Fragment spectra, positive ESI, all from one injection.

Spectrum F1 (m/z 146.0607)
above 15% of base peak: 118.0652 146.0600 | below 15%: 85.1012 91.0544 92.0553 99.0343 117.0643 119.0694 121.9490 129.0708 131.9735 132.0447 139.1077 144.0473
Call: Tentative composition C9H8NO+. May be an in-source fragment. Retention time: 3.0 min.
Peaks: 91.0544 C7H7+ (loss of C2HNO) | 118.0652 C8H8N+ (loss of CO) | 146.0600 precursor

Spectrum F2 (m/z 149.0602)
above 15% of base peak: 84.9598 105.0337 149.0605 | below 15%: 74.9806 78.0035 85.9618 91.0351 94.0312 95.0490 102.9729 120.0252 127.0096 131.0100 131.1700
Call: Composition C9H9O2+; not identified further. May be an in-source fragment. Retention time: 2.2 min.

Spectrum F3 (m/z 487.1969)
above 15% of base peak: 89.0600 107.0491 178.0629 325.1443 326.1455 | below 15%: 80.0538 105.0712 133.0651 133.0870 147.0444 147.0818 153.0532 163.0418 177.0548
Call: Neutral losses: C6H10O5 to 325.1443. By mass alone: 133.0870 C6H13O3+, 89.0600 C4H9O2+. Formula: undetermined. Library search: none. Retention time: 3.4 min.

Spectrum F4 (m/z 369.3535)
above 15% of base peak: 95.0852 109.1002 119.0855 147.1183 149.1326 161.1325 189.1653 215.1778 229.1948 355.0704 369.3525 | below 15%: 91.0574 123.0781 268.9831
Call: Tentative composition C27H45+. Retention time: 9.5 min.

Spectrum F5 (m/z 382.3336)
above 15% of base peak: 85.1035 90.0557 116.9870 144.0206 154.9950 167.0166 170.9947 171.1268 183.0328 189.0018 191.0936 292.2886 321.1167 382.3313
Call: Composition C23H44NO3+; not identified further. A better scan would help confirm this. Much of the strong signal is not assigned to this ion. Retention time: 6.7 min.

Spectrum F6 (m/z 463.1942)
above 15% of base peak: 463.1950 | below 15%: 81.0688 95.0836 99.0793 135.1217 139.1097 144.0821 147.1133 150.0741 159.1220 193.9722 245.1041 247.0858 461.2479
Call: By mass alone: 147.1133 C6H15N2O2+. Formula: undetermined. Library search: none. Retention time: 4.1 min.

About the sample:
Organism: Homo sapiens
Acquired on: maXis
Cesarean delivery: No
Material: stool
Clinical group: rotavirus vaccine responder
Treatment: antibiotic use: Never
Extract: 90% ethanol
Data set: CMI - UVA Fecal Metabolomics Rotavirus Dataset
